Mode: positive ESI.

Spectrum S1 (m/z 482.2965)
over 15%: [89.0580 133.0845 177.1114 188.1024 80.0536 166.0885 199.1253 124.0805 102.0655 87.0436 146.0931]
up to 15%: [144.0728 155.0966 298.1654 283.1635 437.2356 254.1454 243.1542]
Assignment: Mass differences fit C2H7N to 437.2356. Small ions: 87.0436 C4H7O2+. It comes off at 224 s.

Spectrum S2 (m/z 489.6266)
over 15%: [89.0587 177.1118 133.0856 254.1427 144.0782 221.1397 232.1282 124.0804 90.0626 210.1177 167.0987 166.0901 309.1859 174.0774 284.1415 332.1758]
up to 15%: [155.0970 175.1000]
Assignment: Small ions: 133.0856 C6H13O3+, 89.0587 C4H9O2+. It comes off at 224 s.

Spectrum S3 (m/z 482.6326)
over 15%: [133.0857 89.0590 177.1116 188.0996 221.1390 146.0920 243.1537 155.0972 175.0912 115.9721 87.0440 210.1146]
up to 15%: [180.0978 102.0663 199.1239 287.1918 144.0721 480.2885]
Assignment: Small ions: 133.0857 C6H13O3+, 89.0590 C4H9O2+, 87.0440 C4H7O2+. It comes off at 225 s.

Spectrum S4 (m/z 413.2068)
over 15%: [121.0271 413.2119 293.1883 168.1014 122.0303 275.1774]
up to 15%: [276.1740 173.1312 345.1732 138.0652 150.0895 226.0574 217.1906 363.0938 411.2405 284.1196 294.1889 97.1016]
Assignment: Ion C23H29N2O5+, likely [M+H]+ of C23H28N2O5; structure open. It comes off at 225 s.
Peak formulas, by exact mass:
293.1883 C21H25O+ (C2H4N2O4 lost)
276.1740 C20H22N+ (C3H7NO5 lost)
275.1774 C21H23+ (C2H6N2O5 lost)
173.1312 C13H17+
168.1014 C9H14NO2+
150.0895 C9H12NO+
121.0271 C7H5O2+
97.1016 C7H13+
Chance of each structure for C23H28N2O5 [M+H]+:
CC(C)CCNC(=O)C1C2C=CC3(O2)C1C(=O)N1C(c2ccco2)CC(=O)C(C)C13 (0.14)
other (0.86)

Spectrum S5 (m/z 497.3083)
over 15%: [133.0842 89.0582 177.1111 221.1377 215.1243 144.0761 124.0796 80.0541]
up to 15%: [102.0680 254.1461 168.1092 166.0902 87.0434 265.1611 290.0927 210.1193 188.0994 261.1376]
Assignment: Best ion formula, uncertain: C27H45O8+. This scan alone may not settle the call. It comes off at 225 s.
Peak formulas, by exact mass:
87.0434 C4H7O2+

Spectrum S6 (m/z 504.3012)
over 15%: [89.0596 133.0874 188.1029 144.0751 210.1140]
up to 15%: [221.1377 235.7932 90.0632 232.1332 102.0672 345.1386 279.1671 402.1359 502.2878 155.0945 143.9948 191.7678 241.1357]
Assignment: Best ion formula, uncertain: C21H46NO12+. It comes off at 225 s.
Peak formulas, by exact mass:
345.1386 C12H25O11+ (C9H21NO lost)
232.1332 C14H18NO2+
221.1377 C10H21O5+
133.0874 C9H11N+•
89.0596 C4H9O2+

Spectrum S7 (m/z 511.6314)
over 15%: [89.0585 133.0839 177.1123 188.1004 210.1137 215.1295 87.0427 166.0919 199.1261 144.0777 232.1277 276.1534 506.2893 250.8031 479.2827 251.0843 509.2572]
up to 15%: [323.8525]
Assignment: Small ions: 89.0585 C4H9O2+, 87.0427 C4H7O2+. It comes off at 226 s.

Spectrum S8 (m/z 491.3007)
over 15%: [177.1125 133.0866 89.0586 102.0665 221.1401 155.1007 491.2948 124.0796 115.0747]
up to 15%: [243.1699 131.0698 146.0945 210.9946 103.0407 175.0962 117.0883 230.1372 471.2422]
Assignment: Best ion formula, uncertain: C28H43O7+. This ion alone may not settle the call. It comes off at 226 s.

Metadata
Organism: Homo sapiens
Instrument: maXis impact HD
Method: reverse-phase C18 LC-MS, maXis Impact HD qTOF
Material: stool (fecal swab)
Extract: 90% ethanol-water
Dataset: American Gut Phase 1 - Metabolomics
Repository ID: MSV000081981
